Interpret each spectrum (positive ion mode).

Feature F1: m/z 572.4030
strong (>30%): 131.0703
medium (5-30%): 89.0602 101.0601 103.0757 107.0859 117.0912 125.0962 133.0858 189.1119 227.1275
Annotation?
Fragments with one fitting formula: 133.0858 C6H13O3+, 131.0703 C6H11O3+, 125.0962 C8H13O+, 117.0912 C6H13O2+, 107.0859 C8H11+, 103.0757 C5H11O2+, 101.0601 C5H9O2+, 89.0602 C4H9O2+. Possible markers: 89.0602 (polyethylene glycol unit). No formula scored well. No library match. It comes off at 4.3 min.

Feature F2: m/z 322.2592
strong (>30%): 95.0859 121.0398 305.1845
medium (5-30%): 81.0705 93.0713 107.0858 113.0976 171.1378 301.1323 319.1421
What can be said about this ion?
Tentative composition C16H36NO5+. This spectrum alone may not be enough to confirm it. It comes off at 4.3 min.

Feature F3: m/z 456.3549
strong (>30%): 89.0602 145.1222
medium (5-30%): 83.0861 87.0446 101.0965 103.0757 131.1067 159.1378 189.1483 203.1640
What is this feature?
C22H50NO8+; most likely C22H46O8 as [M+NH4]+. No structure assigned. It comes off at 4.3 min.
Peak formulas, by exact mass: 83.0861 C6H11+; 87.0446 C4H7O2+; 89.0602 C4H9O2+; 101.0965 C6H13O+; 103.0757 C5H11O2+; 131.1067 C7H15O2+; 145.1222 C8H17O2+; 159.1378 C9H19O2+; 189.1483 C10H21O3+; 203.1640 C11H23O3+

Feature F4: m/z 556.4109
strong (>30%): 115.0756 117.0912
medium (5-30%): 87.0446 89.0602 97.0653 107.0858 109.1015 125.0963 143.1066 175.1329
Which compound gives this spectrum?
Candidate ion formulas, none certain: C33H54N3O4+ 0.56. If C33H54N3O4+: peaks explained: 175.1329 C9H19O3+, 143.1066 C8H15O2+, 125.0963 C8H13O+, 117.0912 C6H13O2+, 115.0756 C6H11O2+, 109.1015 C8H13+, 107.0858 C8H11+, 97.0653 C6H9O+, 87.0446 C4H7O2+. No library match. It comes off at 4.4 min.

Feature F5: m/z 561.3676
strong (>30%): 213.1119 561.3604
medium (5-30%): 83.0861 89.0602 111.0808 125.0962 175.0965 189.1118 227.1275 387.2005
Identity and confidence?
Fragments with one fitting formula: 125.0962 C8H13O+, 111.0808 C7H11O+, 89.0602 C4H9O2+, 83.0861 C6H11+. Possible markers: 89.0602 (polyethylene glycol unit). No formula scored well. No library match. It comes off at 4.4 min.

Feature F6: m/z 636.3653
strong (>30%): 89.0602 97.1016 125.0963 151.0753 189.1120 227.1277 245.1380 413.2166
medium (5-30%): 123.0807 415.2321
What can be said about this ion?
Fragments with one fitting formula: 125.0963 C8H13O+, 123.0807 C8H11O+, 97.1016 C7H13+, 89.0602 C4H9O2+. Possible markers: 89.0602 (polyethylene glycol unit). No formula scored well. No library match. It comes off at 4.5 min.

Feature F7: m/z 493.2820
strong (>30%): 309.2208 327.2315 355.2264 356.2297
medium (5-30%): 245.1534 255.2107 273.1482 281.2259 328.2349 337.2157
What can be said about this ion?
No formula scored well. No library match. It comes off at 4.5 min.

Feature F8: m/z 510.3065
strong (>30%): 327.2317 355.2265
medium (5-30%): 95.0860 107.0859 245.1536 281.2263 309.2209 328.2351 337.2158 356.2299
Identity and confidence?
Tentative composition C27H44NO8+. Much of the strong signal is not assigned to this ion. It comes off at 4.5 min.

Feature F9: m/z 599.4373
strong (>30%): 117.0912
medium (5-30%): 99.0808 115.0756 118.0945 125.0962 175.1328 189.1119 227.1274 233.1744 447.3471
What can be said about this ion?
Tentatively PPG (10), CC(O)COC(C)COC(C)COC(C)COC(C)COC(C)COC(C)COC(C)COC(C)COC(C)CO or a related isomer (C30H62O11, [M+H]+). It comes off at 4.5 min.
Possible structures for C30H62O11 [M+H]+ (probability): PPG (10), CC(O)COC(C)COC(C)COC(C)COC(C)COC(C)COC(C)COC(C)COC(C)COC(C)CO: 0.29; other: 0.71
Peak formulas, by exact mass: 99.0808 C6H11O+; 115.0756 C6H11O2+; 117.0912 C6H13O2+; 125.0962 C8H13O+; 175.1328 C9H19O3+; 189.1119 C9H17O4+; 227.1274 C12H19O4+; 233.1744 C12H25O4+

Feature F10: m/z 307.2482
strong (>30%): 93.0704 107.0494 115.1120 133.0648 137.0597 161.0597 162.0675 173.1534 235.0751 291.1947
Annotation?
Fragments with one fitting formula: 115.1120 C7H15O+, 107.0494 C7H7O+, 93.0704 C7H9+. Candidate ion formulas, none certain: C16H35O5+ 0.50. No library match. It comes off at 4.5 min.

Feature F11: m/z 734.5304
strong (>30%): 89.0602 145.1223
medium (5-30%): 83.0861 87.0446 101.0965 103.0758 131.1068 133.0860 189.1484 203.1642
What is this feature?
Fragments with one fitting formula: 145.1223 C8H17O2+, 133.0860 C6H13O3+, 131.1068 C7H15O2+, 103.0758 C5H11O2+, 101.0965 C6H13O+, 89.0602 C4H9O2+, 87.0446 C4H7O2+, 83.0861 C6H11+. Possible markers: 89.0602 (polyethylene glycol unit). No formula scored well. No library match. It comes off at 4.6 min.

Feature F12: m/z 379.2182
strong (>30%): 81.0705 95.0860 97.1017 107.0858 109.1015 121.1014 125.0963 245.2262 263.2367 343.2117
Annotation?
Fragments with one fitting formula: 125.0963 C8H13O+, 121.1014 C9H13+, 109.1015 C8H13+, 107.0858 C8H11+, 97.1017 C7H13+, 95.0860 C7H11+, 81.0705 C6H9+. No formula scored well. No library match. It comes off at 4.6 min.

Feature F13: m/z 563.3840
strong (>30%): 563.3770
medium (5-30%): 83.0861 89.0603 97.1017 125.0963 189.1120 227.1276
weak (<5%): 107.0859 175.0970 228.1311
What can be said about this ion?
Fragments with one fitting formula: 125.0963 C8H13O+, 107.0859 C8H11+, 97.1017 C7H13+, 89.0603 C4H9O2+, 83.0861 C6H11+. Possible markers: 89.0603 (polyethylene glycol unit). No formula scored well. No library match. It comes off at 4.7 min.

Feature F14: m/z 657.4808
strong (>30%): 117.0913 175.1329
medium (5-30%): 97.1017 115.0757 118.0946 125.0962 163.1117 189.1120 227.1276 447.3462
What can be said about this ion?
Tentative composition C33H69O12+. Another ion of the same compound would help confirm this. It comes off at 4.8 min.
Peak formulas, by exact mass: 97.1017 C7H13+; 115.0757 C6H11O2+; 117.0913 C6H13O2+; 125.0962 C8H13O+; 163.1117 C11H15O+; 175.1329 C9H19O3+; 189.1120 C9H17O4+; 227.1276 C12H19O4+

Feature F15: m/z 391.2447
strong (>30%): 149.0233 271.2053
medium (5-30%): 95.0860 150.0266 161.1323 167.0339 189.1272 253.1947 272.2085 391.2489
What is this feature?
Fragments with one fitting formula: 161.1323 C12H17+, 149.0233 C8H5O3+, 95.0860 C7H11+. Possible markers: 149.0233 (phthalate). No formula scored well. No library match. It comes off at 4.8 min.

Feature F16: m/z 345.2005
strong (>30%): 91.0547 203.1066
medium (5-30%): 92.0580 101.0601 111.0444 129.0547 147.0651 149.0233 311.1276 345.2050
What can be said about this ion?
Fragments with one fitting formula: 129.0547 C6H9O3+, 111.0444 C6H7O2+, 101.0601 C5H9O2+, 91.0547 C7H7+. Possible markers: 91.0547 (benzyl or tropylium). No formula scored well. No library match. It comes off at 4.8 min.

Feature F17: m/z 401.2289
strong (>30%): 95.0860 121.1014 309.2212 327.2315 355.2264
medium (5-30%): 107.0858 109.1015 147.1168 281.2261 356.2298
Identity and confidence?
Fragments with one fitting formula: 147.1168 C11H15+, 121.1014 C9H13+, 109.1015 C8H13+, 107.0858 C8H11+, 95.0860 C7H11+. No formula scored well. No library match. It comes off at 4.8 min.

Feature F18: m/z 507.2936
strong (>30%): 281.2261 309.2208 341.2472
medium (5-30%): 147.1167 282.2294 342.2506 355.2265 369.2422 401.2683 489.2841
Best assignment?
Losses from the precursor: H2O to 489.2841. Fragments with one fitting formula: 147.1167 C11H15+. No formula scored well. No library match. It comes off at 4.9 min.

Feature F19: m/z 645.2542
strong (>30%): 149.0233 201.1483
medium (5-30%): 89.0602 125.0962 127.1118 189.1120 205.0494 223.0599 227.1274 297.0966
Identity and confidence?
Fragments with one fitting formula: 149.0233 C8H5O3+, 127.1118 C8H15O+, 125.0962 C8H13O+, 89.0602 C4H9O2+. Possible markers: 149.0233 (phthalate), 89.0602 (polyethylene glycol unit). No formula scored well. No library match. It comes off at 4.9 min.

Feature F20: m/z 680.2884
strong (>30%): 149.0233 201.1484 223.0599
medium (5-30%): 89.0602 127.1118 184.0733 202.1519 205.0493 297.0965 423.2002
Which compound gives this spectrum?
Fragments with one fitting formula: 149.0233 C8H5O3+, 127.1118 C8H15O+, 89.0602 C4H9O2+. Possible markers: 149.0233 (phthalate), 89.0602 (polyethylene glycol unit). No formula scored well. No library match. It comes off at 4.9 min.

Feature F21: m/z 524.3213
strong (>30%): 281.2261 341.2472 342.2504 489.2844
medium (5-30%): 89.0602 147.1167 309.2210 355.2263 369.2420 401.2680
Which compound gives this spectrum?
Tentative composition C28H46NO8+. It comes off at 5.0 min.
Peak formulas, by exact mass: 147.1167 C11H15+; 281.2261 C21H29+; 341.2472 C23H33O2+; 489.2844 C28H41O7+ (H2O + NH3 lost)

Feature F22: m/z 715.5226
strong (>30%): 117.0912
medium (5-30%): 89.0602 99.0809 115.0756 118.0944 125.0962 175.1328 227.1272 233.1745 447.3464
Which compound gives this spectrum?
Fragments with one fitting formula: 125.0962 C8H13O+, 117.0912 C6H13O2+, 115.0756 C6H11O2+, 99.0809 C6H11O+, 89.0602 C4H9O2+. No formula scored well. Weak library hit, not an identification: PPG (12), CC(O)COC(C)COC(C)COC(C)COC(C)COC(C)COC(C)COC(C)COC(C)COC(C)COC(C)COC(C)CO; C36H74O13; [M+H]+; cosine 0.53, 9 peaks. It comes off at 5.0 min.

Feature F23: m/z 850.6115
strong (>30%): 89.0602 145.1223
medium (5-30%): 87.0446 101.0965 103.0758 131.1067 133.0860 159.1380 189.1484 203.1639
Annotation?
Tentative composition C41H88NO16+. It comes off at 5.0 min.
Possible structures for C41H84O16 [M+NH4]+ (probability): CCCCOCCOCCOCCOCC(C)OCC(C)OCC(C)OCC(C)OCC(C)OCC(C)OCC(C)OCCOCCOCCOCCOCCO: 0.19; other: 0.81
Peak formulas, by exact mass: 87.0446 C4H7O2+; 89.0602 C4H9O2+; 101.0965 C6H13O+; 103.0758 C5H11O2+; 131.1067 C7H15O2+; 133.0860 C6H13O3+; 145.1223 C8H17O2+; 159.1380 C9H19O2+; 189.1484 C10H21O3+; 203.1639 C11H23O3+

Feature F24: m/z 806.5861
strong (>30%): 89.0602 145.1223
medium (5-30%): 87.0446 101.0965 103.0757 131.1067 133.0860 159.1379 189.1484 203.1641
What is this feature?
Fragments with one fitting formula: 159.1379 C9H19O2+, 145.1223 C8H17O2+, 133.0860 C6H13O3+, 131.1067 C7H15O2+, 103.0757 C5H11O2+, 101.0965 C6H13O+, 89.0602 C4H9O2+, 87.0446 C4H7O2+. Possible markers: 89.0602 (polyethylene glycol unit). No formula scored well. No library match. It comes off at 5.0 min.

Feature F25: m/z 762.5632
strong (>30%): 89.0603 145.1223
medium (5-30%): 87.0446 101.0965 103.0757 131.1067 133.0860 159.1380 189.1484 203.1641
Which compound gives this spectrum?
Fragments with one fitting formula: 159.1380 C9H19O2+, 145.1223 C8H17O2+, 133.0860 C6H13O3+, 131.1067 C7H15O2+, 103.0757 C5H11O2+, 101.0965 C6H13O+, 89.0603 C4H9O2+, 87.0446 C4H7O2+. Possible markers: 89.0603 (polyethylene glycol unit). No formula scored well. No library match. It comes off at 5.0 min.

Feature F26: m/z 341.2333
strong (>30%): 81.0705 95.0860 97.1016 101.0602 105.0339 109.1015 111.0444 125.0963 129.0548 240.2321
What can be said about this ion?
Fragments with one fitting formula: 129.0548 C6H9O3+, 125.0963 C8H13O+, 111.0444 C6H7O2+, 109.1015 C8H13+, 101.0602 C5H9O2+, 97.1016 C7H13+, 95.0860 C7H11+, 81.0705 C6H9+. No formula scored well. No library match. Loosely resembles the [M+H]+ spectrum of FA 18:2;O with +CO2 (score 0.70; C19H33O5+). It comes off at 5.0 min.

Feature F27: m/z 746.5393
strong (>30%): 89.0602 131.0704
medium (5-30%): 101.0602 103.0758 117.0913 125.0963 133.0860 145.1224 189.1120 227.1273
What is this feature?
Fragments with one fitting formula: 145.1224 C8H17O2+, 133.0860 C6H13O3+, 131.0704 C6H11O3+, 125.0963 C8H13O+, 117.0913 C6H13O2+, 103.0758 C5H11O2+, 101.0602 C5H9O2+, 89.0602 C4H9O2+. Possible markers: 133.0860 (polyethylene glycol unit), 89.0602 (polyethylene glycol unit). No formula scored well. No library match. It comes off at 5.0 min.

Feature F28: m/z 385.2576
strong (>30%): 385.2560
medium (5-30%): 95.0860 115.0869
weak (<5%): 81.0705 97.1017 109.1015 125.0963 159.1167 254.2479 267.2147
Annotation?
Fragments with one fitting formula: 159.1167 C12H15+, 125.0963 C8H13O+, 115.0869 C5H11N2O+, 109.1015 C8H13+, 97.1017 C7H13+, 95.0860 C7H11+, 81.0705 C6H9+. No formula scored well. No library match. It comes off at 5.0 min.

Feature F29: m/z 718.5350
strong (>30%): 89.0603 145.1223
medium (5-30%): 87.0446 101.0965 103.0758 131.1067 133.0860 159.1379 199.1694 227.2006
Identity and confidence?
Fragments with one fitting formula: 159.1379 C9H19O2+, 145.1223 C8H17O2+, 133.0860 C6H13O3+, 131.1067 C7H15O2+, 103.0758 C5H11O2+, 101.0965 C6H13O+, 89.0603 C4H9O2+, 87.0446 C4H7O2+. Possible markers: 133.0860 (polyethylene glycol unit), 89.0603 (polyethylene glycol unit). No formula scored well. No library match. It comes off at 5.1 min.

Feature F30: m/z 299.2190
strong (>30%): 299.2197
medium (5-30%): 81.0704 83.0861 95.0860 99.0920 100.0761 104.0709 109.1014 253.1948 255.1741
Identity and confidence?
Composition C15H32NaO4+; not identified further. Another ion of the same compound would help confirm this. It comes off at 5.1 min.

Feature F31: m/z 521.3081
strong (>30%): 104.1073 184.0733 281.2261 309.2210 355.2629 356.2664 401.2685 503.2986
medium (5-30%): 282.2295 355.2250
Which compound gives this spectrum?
Losses from the precursor: H2O to 503.2986. Fragments with one fitting formula: 104.1073 C5H14NO+. Possible markers: 104.1073 (choline). No formula scored well. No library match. It comes off at 5.1 min.

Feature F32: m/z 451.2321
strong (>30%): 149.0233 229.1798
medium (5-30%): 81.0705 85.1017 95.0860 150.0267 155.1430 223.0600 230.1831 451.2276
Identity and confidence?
Candidate ion formulas, none certain: C24H35O8+ 0.82. The first would be C24H34O8 as [M+H]+. If C24H35O8+: main product ions: 229.1798 C13H25O3+, 223.0600 C11H11O5+, 155.1430 C10H19O+, 149.0233 C8H5O3+, 95.0860 C7H11+, 85.1017 C6H13+, 81.0705 C6H9+. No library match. It comes off at 5.1 min.

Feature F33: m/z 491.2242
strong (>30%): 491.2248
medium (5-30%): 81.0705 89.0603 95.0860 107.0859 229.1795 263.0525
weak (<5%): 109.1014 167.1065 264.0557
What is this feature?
Fragments with one fitting formula: 109.1014 C8H13+, 107.0859 C8H11+, 95.0860 C7H11+, 89.0603 C4H9O2+, 81.0705 C6H9+. Possible markers: 89.0603 (polyethylene glycol unit). No formula scored well. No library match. It comes off at 5.1 min.

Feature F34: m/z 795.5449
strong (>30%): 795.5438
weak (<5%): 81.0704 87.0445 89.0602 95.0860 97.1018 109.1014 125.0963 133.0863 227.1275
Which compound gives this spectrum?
Tentative composition C40H76N4NaO10+. Another ion of the same compound would help confirm this. It comes off at 5.1 min.
Peak formulas, by exact mass: 81.0704 C6H9+; 87.0445 C4H7O2+; 95.0860 C7H11+; 97.1018 C7H13+; 109.1014 C8H13+; 125.0963 C8H13O+; 795.5438 C40H76N4NaO10+ (precursor)

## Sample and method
Source given for the study: environmental samples
Acquired on: Q-Exactive
Preparation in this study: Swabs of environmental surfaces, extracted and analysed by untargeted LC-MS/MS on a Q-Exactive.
Setting: human habitat
Material: environmental swab
Data set: MS Human Habitat Group 2
Repository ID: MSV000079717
